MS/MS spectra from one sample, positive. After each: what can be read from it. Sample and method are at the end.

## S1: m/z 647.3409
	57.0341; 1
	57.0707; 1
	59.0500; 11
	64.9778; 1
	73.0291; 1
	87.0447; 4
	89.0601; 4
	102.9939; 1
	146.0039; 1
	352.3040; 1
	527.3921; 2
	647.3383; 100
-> Small ions: 89.0601 C4H9O2+, 87.0447 C4H7O2+, 73.0291 C3H5O2+, 57.0341 C3H5O+. Retention 2822 s.

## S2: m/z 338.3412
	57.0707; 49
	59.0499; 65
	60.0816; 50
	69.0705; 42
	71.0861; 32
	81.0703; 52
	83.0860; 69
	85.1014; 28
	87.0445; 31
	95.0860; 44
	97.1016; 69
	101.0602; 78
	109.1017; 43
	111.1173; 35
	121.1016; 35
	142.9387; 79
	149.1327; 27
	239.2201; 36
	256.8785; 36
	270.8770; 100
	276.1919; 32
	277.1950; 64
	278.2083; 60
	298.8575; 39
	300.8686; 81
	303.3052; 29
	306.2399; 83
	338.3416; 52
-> Ion formula C22H44NO+; adduct and structure open. Retention 2827 s.

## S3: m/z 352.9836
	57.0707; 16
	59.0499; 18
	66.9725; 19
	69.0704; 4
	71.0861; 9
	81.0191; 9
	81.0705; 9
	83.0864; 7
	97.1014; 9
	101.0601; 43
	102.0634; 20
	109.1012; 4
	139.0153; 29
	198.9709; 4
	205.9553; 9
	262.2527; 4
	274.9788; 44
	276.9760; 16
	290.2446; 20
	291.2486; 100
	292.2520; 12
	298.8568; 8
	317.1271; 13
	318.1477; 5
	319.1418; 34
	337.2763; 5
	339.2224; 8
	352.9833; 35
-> Small ions: 101.0601 C5H9O2+, 97.1014 C7H13+, 81.0705 C6H9+, 71.0861 C5H11+. Retention 2828 s.

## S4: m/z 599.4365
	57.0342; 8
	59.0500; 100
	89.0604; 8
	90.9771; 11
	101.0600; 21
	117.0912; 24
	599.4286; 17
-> Tentatively CC(O)COC(C)COC(C)COC(C)COC(C)COCC(C)OCC(C)OCC(C)OCC(C)OCC(C)O or a related isomer (C30H62O11, [M+H]+). Class: Organooxygen compounds. Retention 2844 s.
Ranked candidates for C30H62O11 [M+H]+: PPG (10), CC(O)COC(C)COC(C)COC(C)COC(C)COC(C)COC(C)COC(C)COC(C)COC(C)CO (30%); CC(O)COC(C)COC(C)COC(C)COC(C)COCC(C)OCC(C)OCC(C)OCC(C)OCC(C)O (13%); none of these (57%)
Annotated peaks: 117.0912 = C6H13O2+; 101.0600 = C5H9O2+; 89.0604 = C4H9O2+; 59.0500 = C3H7O+; 57.0342 = C3H5O+

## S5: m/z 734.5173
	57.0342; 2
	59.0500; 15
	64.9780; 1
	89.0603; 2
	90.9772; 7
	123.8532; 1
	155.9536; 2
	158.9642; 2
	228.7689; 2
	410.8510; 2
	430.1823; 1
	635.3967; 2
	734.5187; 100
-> A weak lead: HexCer 34:3;O3, C40H73NO9, [M+Na]+. This ion alone may not settle the call. Retention 2844 s.
Annotated peaks: 734.5187 = C40H73NNaO9+ (precursor); 59.0500 = C3H7O+; 57.0342 = C3H5O+

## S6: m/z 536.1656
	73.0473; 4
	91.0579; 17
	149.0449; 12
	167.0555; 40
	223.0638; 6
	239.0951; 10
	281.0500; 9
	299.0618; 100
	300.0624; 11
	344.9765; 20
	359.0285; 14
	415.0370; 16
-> Reads as siloxane background ion. Retention 2846 s.

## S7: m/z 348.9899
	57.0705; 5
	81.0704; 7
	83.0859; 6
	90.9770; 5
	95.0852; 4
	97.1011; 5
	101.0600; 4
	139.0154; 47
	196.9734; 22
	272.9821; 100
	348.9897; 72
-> [M+Na]+ of C9H18Cl3O4P; probably Tris(1-chloro-2-propyl)phosphate, CC(CCl)OP(=O)(OC(C)CCl)OC(C)CCl or a near isomer. Class: Organic phosphoric acids and derivatives. Retention 2850 s.
Ranked candidates for C9H18Cl3O4P [M+Na]+: Tris(1-chloro-2-propyl)phosphate, CC(CCl)OP(=O)(OC(C)CCl)OC(C)CCl (29%); Tris(3-chloropropyl) phosphate, O=P(OCCCCl)(OCCCCl)OCCCCl (5%); bis(1-chloropropan-2-yl) 2-chloropropyl phosphate, CC(Cl)COP(=O)(OC(C)CCl)OC(C)CCl (4%); Tris(2-chloropropyl) phosphate, CC(Cl)COP(=O)(OCC(C)Cl)OCC(C)Cl (3%); none of these (59%)
Annotated peaks: 348.9897 = C9H18Cl3NaO4P+ (precursor); 272.9821 = C6H13Cl2NaO4P+ loss of C3H5Cl; 97.1011 = C7H13+; 95.0852 = C7H11+; 83.0859 = C6H11+; 81.0704 = C6H9+; 57.0705 = C4H9+

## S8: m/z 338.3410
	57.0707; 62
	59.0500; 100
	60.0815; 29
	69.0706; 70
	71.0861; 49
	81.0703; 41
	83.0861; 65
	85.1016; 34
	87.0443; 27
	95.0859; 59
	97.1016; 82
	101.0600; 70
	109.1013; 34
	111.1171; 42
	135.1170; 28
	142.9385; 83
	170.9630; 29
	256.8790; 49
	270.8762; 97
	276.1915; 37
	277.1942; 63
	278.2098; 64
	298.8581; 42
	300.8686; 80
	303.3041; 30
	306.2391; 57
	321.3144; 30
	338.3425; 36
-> A weak lead: FA 22:1 amide, C22H43NO, [M+H]+. Retention 2858 s.

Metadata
Sample origin: Bathymodiolus gladius
Acquired on: Q Exactive
Preparation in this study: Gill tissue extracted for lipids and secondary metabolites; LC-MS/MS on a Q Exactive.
Material: gill tissue
Title: Bathymodiolus comp
